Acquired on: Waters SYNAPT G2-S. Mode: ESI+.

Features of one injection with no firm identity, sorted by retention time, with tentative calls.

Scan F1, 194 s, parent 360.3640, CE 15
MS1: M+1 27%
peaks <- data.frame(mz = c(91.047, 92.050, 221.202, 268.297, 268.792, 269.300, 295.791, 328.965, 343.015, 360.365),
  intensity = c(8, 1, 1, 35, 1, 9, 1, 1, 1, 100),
  ion = c(NA, NA, NA, "C18H38N+ (C7H8 lost)", NA, NA, NA, NA, NA, "precursor"))
[M]+ of C25H46N; a weak lead is Cetalkonium, CCCCCCCCCCCCCCCC[N+](C)(C)Cc1ccccc1 or something close to it. (p = 0.66).
Candidates for C25H46N [M]+, with the chance of each: Cetalkonium, CCCCCCCCCCCCCCCC[N+](C)(C)Cc1ccccc1, p=66%; not listed, p=34%

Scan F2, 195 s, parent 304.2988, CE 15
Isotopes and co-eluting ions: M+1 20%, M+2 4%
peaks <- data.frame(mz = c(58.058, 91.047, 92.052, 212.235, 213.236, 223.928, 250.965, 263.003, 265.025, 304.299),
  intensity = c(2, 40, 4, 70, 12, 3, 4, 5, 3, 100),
  ion = c(NA, NA, NA, "C14H30N+ (C7H8 lost)", NA, NA, NA, NA, NA, "precursor"))
Benzododecinium, CCCCCCCCCCCC[N+](C)(C)Cc1ccccc1 or a close isomer (C21H38N, [M]+). Class: Benzene and substituted derivatives. A better scan would help confirm this. (p = 0.91).
Candidates for C21H38N [M]+, with the chance of each: Benzododecinium, CCCCCCCCCCCC[N+](C)(C)Cc1ccccc1, p=91%; not listed, p=9%

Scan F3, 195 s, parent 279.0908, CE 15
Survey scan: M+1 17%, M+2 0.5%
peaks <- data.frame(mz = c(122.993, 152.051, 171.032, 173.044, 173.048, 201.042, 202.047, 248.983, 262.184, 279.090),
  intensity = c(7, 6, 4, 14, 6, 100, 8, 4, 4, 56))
The ion is C18H16OP+. A better scan would help confirm this. Much of the strong signal is not assigned to this ion.

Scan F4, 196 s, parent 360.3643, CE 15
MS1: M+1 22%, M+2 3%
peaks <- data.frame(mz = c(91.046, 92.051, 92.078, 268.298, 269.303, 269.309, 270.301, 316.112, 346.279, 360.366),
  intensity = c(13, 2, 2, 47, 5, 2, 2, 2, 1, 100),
  ion = c(NA, NA, NA, "C18H38N+ (C7H8 lost)", NA, NA, NA, NA, NA, NA))
[M]+ of C25H46N; a weak lead is Cetalkonium, CCCCCCCCCCCCCCCC[N+](C)(C)Cc1ccccc1 or something close to it. (p = 0.65).
Candidates for C25H46N [M]+, with the chance of each: Cetalkonium, CCCCCCCCCCCCCCCC[N+](C)(C)Cc1ccccc1, p=65%; not listed, p=35%

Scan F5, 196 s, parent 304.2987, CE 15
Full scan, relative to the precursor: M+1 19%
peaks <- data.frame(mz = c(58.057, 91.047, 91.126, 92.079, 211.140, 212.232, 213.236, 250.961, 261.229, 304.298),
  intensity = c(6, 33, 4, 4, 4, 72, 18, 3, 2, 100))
The ion is C21H38N+. A better scan would help confirm this. Much of the strong signal is not assigned to this ion.

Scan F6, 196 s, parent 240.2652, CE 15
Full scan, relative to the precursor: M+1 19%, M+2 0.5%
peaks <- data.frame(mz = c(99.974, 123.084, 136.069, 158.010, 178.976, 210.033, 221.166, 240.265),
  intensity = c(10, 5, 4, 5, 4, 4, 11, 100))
The ion is C16H34N+. Possibly formed in the source.

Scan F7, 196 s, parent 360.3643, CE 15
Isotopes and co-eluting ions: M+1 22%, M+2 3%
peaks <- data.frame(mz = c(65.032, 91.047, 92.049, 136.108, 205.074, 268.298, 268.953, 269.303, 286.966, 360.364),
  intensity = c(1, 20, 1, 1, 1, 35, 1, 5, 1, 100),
  ion = c(NA, NA, NA, NA, NA, "C18H38N+ (C7H8 lost)", NA, NA, NA, "precursor"))
[M]+ of C25H46N; probably Cetalkonium, CCCCCCCCCCCCCCCC[N+](C)(C)Cc1ccccc1 or a near isomer. A better scan would help confirm this. (p = 0.77).
Candidates for C25H46N [M]+, with the chance of each: Cetalkonium, CCCCCCCCCCCCCCCC[N+](C)(C)Cc1ccccc1, p=77%; not listed, p=23%

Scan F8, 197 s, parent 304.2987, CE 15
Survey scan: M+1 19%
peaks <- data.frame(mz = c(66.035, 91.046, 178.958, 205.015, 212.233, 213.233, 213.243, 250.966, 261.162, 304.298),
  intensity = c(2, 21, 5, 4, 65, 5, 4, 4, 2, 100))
The ion is C21H38N+. A better scan would help confirm this.
